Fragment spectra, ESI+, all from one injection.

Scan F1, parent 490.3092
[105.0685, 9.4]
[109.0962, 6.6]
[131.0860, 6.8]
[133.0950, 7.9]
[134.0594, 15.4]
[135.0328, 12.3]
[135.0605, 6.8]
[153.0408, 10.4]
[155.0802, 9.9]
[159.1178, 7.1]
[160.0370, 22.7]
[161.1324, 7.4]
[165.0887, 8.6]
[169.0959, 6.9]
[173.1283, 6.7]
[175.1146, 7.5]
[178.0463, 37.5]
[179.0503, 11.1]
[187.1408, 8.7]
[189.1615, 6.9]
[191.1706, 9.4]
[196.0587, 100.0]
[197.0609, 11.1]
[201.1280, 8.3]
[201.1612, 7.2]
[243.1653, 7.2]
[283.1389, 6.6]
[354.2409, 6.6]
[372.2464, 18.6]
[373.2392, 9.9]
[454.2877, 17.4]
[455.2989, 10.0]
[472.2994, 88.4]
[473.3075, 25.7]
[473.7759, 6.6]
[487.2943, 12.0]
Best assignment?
Precursor loses H2O to 472.2994, 2 H2O to 454.2877. Retention 7.8 min.

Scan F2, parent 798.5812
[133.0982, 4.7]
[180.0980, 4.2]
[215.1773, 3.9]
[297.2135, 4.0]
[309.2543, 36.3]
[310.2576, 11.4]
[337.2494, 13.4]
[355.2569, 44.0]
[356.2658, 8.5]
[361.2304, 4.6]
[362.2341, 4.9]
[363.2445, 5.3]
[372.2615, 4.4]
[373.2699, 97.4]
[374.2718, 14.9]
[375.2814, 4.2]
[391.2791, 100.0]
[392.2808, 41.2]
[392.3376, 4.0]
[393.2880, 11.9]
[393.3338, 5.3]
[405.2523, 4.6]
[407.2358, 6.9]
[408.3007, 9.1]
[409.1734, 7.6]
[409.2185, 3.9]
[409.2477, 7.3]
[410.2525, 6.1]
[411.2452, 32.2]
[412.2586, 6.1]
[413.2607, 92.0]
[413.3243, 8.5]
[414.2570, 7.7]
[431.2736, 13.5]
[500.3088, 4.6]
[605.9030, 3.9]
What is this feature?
Tentative composition C48H80NO8+. This ion alone may not settle the call. Retention 7.9 min.
Peak assignments: m/z 309.2543 C23H33+ | m/z 337.2494 C24H33O+ | m/z 362.2341 C21H32NO4+ | m/z 373.2699 C24H37O3+ | m/z 393.3338 C25H45O3+ | m/z 407.2358 C30H31O+ | m/z 431.2736 C33H35+

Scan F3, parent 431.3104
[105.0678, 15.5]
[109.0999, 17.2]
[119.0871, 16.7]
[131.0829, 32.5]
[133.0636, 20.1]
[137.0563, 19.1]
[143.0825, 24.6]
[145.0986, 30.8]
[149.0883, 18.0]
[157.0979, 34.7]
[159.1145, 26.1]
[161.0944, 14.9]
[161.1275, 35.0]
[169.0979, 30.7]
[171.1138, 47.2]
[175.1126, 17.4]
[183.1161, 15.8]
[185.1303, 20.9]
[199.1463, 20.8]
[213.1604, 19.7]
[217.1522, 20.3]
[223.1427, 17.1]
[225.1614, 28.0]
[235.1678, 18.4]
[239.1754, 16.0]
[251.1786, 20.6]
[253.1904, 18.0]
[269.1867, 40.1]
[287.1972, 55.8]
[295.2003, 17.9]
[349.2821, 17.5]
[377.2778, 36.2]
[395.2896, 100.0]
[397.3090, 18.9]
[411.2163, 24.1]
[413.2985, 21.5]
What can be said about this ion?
Tentative composition C27H43O4+. This scan alone may not settle the call. Some main peaks are unassigned, so the spectrum may be mixed. Retention 8.0 min.

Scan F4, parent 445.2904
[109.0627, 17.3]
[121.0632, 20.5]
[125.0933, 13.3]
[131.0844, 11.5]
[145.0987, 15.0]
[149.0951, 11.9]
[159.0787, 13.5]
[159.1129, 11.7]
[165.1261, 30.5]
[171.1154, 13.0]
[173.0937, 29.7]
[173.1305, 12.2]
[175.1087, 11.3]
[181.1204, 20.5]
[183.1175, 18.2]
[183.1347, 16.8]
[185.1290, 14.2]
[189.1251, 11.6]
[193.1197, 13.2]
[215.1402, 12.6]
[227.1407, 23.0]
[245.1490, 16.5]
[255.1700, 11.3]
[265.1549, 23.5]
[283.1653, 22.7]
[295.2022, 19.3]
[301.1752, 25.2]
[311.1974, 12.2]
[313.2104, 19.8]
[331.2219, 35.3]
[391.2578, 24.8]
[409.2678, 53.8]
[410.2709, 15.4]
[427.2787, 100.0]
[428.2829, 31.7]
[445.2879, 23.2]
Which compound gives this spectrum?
The ion is C27H41O5+. This scan alone may not settle the call. Some main peaks are unassigned, so the spectrum may be mixed. Retention 8.0 min.

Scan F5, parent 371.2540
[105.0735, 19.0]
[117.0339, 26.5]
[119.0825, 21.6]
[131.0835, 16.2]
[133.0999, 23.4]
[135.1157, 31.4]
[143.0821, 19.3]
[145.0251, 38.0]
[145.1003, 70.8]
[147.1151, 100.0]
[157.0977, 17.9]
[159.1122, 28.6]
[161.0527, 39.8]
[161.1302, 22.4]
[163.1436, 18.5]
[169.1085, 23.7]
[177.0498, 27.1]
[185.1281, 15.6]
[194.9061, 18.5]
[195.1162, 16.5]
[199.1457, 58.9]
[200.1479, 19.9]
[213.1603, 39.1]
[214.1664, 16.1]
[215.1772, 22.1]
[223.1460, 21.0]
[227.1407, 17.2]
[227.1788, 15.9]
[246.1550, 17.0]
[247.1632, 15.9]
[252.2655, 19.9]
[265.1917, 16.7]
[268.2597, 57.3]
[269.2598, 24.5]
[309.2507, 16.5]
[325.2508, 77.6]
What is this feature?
The ion is C24H35O3+. This scan alone may not settle the call. Some main peaks are unassigned, so the spectrum may be mixed. Retention 8.0 min.

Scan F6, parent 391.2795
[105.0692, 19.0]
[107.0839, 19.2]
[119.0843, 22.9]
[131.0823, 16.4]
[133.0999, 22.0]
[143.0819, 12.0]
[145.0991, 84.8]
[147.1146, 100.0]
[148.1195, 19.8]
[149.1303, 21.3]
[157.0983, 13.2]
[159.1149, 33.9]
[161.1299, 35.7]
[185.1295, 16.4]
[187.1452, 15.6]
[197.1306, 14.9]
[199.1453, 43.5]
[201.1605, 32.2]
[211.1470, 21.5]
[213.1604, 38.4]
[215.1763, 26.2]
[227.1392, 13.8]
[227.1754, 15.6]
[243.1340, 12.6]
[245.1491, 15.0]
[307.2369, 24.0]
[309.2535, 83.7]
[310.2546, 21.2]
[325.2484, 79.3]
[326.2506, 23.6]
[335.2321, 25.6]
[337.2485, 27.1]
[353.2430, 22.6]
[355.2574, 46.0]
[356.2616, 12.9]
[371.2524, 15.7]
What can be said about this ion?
Tentative composition C24H39O4+. This scan alone may not settle the call. Some main peaks are unassigned, so the spectrum may be mixed. Retention 8.0 min.

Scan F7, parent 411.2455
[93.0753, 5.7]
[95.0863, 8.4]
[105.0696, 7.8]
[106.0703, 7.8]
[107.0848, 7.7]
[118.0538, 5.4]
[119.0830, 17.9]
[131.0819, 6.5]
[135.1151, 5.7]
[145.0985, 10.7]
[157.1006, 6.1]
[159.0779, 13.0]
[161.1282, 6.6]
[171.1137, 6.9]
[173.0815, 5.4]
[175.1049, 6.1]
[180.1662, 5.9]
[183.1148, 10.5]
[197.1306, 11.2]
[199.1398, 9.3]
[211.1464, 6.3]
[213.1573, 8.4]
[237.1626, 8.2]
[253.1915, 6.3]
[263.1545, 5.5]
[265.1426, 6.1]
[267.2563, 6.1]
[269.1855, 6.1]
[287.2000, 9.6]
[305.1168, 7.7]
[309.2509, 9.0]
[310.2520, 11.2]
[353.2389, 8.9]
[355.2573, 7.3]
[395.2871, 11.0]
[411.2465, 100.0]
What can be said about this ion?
Tentatively 3,12-Diketocholanic acid, CC(CCC(=O)O)C1CCC2C3CCC4CC(=O)CCC4(C)C3CC(=O)C12C (C24H36O4, [M+Na]+). This ion alone may not settle the call. Retention 8.0 min.
Peak assignments: m/z 95.0863 C7H11+ | m/z 105.0696 C8H9+ | m/z 159.0779 C9H12NaO+ | m/z 173.0815 C8H13O4+ | m/z 269.1855 C17H26NaO+ (C7H10O3 lost) | m/z 355.2573 C22H36NaO2+ (C2O2 lost) | m/z 411.2465 C24H36NaO4+ (precursor)

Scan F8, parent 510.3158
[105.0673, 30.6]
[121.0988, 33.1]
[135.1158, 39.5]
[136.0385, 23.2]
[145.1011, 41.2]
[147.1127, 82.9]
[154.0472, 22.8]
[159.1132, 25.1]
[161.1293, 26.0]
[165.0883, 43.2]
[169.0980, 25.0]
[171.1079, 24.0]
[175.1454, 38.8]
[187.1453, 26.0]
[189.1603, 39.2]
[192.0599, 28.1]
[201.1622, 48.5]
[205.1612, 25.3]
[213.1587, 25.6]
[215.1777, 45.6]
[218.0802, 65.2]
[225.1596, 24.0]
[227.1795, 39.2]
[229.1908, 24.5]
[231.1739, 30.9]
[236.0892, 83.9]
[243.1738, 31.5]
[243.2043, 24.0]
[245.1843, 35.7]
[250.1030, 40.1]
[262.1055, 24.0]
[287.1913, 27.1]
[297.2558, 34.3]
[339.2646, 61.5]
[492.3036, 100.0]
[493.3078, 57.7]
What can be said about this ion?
Precursor loses H2O to 492.3036. Formula candidates: C26H44N3O7+ (95% of fragment height). Retention 8.2 min.

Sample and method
Source: Homo sapiens
MS platform: maXis
Study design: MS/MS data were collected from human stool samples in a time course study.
Material: stool
Method: maXis instrument, MS/MS
Dataset: Human Stool Study from Human Stool
